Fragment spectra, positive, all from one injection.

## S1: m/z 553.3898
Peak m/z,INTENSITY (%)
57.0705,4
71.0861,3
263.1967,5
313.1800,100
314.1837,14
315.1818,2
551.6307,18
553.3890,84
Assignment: Ion formula probably C30H58NaO5S+. A better scan would help confirm this. Estimated probability 0.69. tR 3.9 min.
Structure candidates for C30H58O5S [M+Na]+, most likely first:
Didodecyl 3,3'-sulphinylbispropionate, CCCCCCCCCCCCOC(=O)CC[S+]([O-])CCC(=O)OCCCCCCCCCCCC 0.24
not listed 0.76
Peak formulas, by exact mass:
57.0705 C4H9+
313.1800 C15H30NaO3S+
553.3890 C30H58NaO5S+ (precursor)

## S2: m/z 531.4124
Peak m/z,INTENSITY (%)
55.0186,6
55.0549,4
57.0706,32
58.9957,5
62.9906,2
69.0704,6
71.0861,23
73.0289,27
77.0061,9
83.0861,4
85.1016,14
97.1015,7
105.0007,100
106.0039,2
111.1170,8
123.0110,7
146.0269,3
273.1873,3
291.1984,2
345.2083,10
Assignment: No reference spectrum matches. No confident formula. By mass alone: 111.1170 C8H15+, 97.1015 C7H13+, 85.1016 C6H13+, 73.0289 C3H5O2+, 71.0861 C5H11+, 69.0704 C5H9+, 57.0706 C4H9+, 55.0186 C3H3O+. tR 3.9 min.

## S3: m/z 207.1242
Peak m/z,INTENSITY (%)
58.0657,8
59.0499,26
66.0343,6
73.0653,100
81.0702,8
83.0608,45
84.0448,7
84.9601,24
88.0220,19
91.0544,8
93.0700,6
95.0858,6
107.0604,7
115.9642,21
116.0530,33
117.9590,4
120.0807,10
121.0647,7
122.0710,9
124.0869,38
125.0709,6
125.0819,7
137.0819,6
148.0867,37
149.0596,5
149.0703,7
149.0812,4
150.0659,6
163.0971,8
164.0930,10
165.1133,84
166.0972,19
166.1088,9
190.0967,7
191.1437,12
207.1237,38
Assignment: Ion formula probably C10H15N4O+. Estimated probability 0.86. tR 3.9 min.
Peak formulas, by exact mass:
58.0657 C3H8N+ (loss of C7H7N3O)
59.0499 C3H7O+ (loss of C7H8N4)
66.0343 C4H4N+ (loss of C6H11N3O)
73.0653 C4H9O+ (loss of C6H6N4)
81.0702 C6H9+ (loss of C4H6N4O)
83.0608 C4H7N2+ (loss of C6H8N2O)
84.0448 C4H6NO+ (loss of C6H9N3)
91.0544 C7H7+ (loss of C3H8N4O)
93.0700 C7H9+ (loss of C3H6N4O)
95.0858 C7H11+ (loss of C3H4N4O)
107.0604 C6H7N2+ (loss of C4H8N2O)
120.0807 C8H10N+ (loss of C2H5N3O)
121.0647 C8H9O+ (loss of C2H6N4)
122.0710 C6H8N3+ (loss of C4H7NO)
124.0869 C6H10N3+ (loss of C4H5NO)
125.0709 C6H9N2O+ (loss of C4H6N2)
125.0819 C5H9N4+ (loss of C5H6O)
137.0819 C6H9N4+ (loss of C4H6O)
148.0867 C8H10N3+ (loss of C2H5NO)
149.0703 C8H9N2O+ (loss of C2H6N2)
150.0659 C7H8N3O+ (loss of C3H7N)
163.0971 C8H11N4+ (loss of C2H4O)
165.1133 C8H13N4+ (loss of C2H2O)
166.0972 C8H12N3O+ (loss of C2H3N)
190.0967 C10H12N3O+ (loss of NH3)
207.1237 C10H15N4O+ (precursor)

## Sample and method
Acquired on: Q Exactive Plus
Study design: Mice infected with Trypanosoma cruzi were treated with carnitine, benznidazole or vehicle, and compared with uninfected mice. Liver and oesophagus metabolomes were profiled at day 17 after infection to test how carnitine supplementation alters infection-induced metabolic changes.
Sample: run type: blank; method: C8 column, positive mode, Q Exactive Plus
Data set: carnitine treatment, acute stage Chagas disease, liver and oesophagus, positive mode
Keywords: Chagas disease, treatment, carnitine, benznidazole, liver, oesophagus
